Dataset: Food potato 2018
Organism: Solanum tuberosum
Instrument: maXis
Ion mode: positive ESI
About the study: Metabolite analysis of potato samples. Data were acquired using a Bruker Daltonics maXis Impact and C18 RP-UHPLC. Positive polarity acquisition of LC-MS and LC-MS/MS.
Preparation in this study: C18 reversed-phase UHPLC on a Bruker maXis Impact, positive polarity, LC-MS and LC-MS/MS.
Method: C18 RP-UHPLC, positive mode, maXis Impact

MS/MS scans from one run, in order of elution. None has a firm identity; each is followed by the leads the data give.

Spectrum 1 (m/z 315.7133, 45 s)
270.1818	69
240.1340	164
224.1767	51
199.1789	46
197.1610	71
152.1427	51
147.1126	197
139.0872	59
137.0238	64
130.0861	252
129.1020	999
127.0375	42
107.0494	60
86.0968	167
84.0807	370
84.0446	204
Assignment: Small ions: 86.0968 C5H12N+, 84.0807 C5H10N+, 84.0446 C4H6NO+. Often a marker: 86.0968 (leucine or isoleucine immonium), 84.0807 (lysine or pipecolate immonium), 84.0446 (glutamate or glutamine fragment); isomers are possible. Formula: undetermined. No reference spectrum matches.

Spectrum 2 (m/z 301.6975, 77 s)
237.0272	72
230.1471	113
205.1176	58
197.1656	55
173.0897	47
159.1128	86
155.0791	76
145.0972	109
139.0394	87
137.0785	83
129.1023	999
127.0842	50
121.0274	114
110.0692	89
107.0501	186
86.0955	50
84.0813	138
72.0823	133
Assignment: Small ions: 86.0955 C5H12N+, 84.0813 C5H10N+, 72.0823 C4H10N+. Formula: undetermined. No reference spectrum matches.

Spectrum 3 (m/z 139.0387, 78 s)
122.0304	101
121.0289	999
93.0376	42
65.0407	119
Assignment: Mass differences fit H2O to 121.0289. Tentative formulas, best first: C7H7O3+ 0.93. If right, neutral C7H6O3, [M+H]+. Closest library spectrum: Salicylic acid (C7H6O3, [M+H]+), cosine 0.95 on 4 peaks; too weak to name it.

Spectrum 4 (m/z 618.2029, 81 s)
558.0167	132
540.0070	367
477.9886	141
475.9927	86
455.9864	67
415.9717	55
413.9788	56
393.9716	76
323.0738	195	C15H15O8+
185.0426	45	C8H9O5+
145.0478	46	C6H9O4+
140.0419	75
139.0387	999	C7H7O3+
121.0275	98	C7H5O2+
Assignment: Ion C26H36NO16+, likely [M+NH4]+ of C26H32O16; structure open.

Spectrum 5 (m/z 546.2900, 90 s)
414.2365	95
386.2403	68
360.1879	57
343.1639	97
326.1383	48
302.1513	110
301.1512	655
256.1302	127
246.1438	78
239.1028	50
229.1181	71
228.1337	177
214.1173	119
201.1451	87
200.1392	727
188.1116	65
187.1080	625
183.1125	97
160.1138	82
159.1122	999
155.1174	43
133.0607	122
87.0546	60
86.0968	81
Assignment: Small ions: 87.0546 C3H7N2O+, 86.0968 C5H12N+. Formula: undetermined. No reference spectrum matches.

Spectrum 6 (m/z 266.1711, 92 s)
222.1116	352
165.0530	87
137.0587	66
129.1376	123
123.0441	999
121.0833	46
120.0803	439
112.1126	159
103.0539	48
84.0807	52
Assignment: Small ions: 129.1376 C7H17N2+, 112.1126 C7H14N+, 84.0807 C5H10N+. Formula: undetermined. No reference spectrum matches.

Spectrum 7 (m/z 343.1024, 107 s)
188.0705	105
181.0494	120	C9H9O4+
170.0581	42
164.0443	78
163.0385	999	C9H7O3+
145.0301	153
135.0458	51
129.1014	43
99.0440	42	C5H7O2+
Assignment: [M+H]+ of C15H18O9; a weak lead is Caffeic acid hexoside, O=C(C=Cc1ccc(O)c(O)c1)OC1OC(CO)C(O)C(O)C1O or something close to it. Class: Cinnamic acids and derivatives.
Possible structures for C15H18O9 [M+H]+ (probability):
0.59 Caffeic acid hexoside, O=C(C=Cc1ccc(O)c(O)c1)OC1OC(CO)C(O)C(O)C1O
0.04 Caffeic acid 3-glucoside, O=C(O)C=Cc1ccc(O)c(OC2OC(CO)C(O)C(O)C2O)c1
0.37 something else

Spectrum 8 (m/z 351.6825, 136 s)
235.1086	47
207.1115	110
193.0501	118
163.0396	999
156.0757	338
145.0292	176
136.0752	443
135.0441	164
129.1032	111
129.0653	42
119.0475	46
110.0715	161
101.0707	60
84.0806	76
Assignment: Small ions: 101.0707 C4H9N2O+, 84.0806 C5H10N+. Formula: undetermined. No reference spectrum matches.

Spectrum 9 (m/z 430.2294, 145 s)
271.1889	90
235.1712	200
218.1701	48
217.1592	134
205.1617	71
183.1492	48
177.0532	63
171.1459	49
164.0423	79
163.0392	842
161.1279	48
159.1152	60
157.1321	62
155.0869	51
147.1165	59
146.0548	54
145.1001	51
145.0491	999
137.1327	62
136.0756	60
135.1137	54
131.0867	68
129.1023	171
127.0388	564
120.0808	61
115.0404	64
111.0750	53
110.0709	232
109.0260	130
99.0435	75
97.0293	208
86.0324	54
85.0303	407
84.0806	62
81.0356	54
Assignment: Small ions: 137.1327 C10H17+, 84.0806 C5H10N+. Formula: undetermined. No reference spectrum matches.

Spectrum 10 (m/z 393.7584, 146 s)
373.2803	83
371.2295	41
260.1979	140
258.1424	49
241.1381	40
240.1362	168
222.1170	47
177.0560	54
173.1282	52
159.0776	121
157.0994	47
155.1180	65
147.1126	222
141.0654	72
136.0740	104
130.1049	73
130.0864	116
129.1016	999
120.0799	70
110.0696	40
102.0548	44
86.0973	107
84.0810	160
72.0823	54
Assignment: Small ions: 86.0973 C5H12N+, 84.0810 C5H10N+, 72.0823 C4H10N+. Often a marker: 84.0810 (lysine or pipecolate immonium); isomers are possible. Formula: undetermined. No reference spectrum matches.

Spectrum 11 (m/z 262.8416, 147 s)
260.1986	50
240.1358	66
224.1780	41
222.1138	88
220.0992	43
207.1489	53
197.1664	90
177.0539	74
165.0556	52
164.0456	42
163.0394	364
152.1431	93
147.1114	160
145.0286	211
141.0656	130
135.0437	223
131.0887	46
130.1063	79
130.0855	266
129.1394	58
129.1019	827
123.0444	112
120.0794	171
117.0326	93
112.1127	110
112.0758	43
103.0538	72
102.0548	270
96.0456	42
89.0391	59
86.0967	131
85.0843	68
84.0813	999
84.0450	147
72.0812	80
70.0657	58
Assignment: Formula: undetermined. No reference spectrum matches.

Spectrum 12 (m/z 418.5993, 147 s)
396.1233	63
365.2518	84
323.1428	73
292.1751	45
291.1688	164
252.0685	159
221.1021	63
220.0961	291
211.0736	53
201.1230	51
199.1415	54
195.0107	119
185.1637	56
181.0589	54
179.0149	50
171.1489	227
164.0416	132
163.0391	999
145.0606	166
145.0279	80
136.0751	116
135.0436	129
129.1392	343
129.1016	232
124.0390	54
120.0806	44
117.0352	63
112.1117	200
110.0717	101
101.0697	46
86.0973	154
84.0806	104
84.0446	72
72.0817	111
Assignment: Small ions: 129.1392 C7H17N2+, 112.1117 C7H14N+, 86.0973 C5H12N+, 84.0806 C5H10N+, 84.0446 C4H6NO+, 72.0817 C4H10N+. Often a marker: 86.0973 (leucine or isoleucine immonium); isomers are possible. Formula: undetermined. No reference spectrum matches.

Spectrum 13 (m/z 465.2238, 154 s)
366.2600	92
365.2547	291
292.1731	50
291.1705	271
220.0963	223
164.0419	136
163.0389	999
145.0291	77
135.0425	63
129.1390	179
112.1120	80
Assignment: Small ions: 129.1390 C7H17N2+, 112.1120 C7H14N+. Formula: undetermined. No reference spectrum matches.

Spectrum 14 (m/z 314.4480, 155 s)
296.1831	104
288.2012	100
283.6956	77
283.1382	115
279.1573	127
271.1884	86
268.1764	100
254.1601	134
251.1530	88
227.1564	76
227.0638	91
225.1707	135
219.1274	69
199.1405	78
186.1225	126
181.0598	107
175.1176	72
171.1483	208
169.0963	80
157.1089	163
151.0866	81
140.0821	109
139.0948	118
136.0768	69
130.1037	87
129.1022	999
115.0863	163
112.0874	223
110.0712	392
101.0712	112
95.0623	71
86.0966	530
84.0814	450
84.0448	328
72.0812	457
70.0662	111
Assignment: Small ions: 101.0712 C4H9N2O+, 86.0966 C5H12N+, 84.0814 C5H10N+, 84.0448 C4H6NO+, 72.0812 C4H10N+, 70.0662 C4H8N+. Often a marker: 86.0966 (leucine or isoleucine immonium), 84.0814 (lysine or pipecolate immonium), 84.0448 (glutamate or glutamine fragment); isomers are possible. Formula: undetermined. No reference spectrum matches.

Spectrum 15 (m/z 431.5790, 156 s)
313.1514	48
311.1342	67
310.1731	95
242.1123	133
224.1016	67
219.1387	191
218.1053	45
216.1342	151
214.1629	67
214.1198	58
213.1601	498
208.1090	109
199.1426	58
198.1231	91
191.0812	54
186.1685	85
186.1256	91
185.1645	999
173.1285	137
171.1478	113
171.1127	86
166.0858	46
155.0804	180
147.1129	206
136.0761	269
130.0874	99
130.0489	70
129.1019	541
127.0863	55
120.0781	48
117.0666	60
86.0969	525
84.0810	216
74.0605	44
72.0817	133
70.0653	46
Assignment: Small ions: 130.0874 C6H12NO2+, 86.0969 C5H12N+, 84.0810 C5H10N+, 72.0817 C4H10N+. Often a marker: 86.0969 (leucine or isoleucine immonium), 84.0810 (lysine or pipecolate immonium); isomers are possible. Formula: undetermined. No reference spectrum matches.

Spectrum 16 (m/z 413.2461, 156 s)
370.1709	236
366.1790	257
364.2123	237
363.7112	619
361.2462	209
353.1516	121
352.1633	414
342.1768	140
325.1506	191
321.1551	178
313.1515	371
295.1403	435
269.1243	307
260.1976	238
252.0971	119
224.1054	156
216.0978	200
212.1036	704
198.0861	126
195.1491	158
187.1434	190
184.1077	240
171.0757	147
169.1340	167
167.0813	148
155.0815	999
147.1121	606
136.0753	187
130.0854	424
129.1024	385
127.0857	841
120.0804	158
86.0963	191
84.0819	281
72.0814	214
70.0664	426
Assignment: Small ions: 86.0963 C5H12N+, 84.0819 C5H10N+, 72.0814 C4H10N+, 70.0664 C4H8N+. Often a marker: 86.0963 (leucine or isoleucine immonium), 84.0819 (lysine or pipecolate immonium), 70.0664 (proline immonium); isomers are possible. Formula: undetermined. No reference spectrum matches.
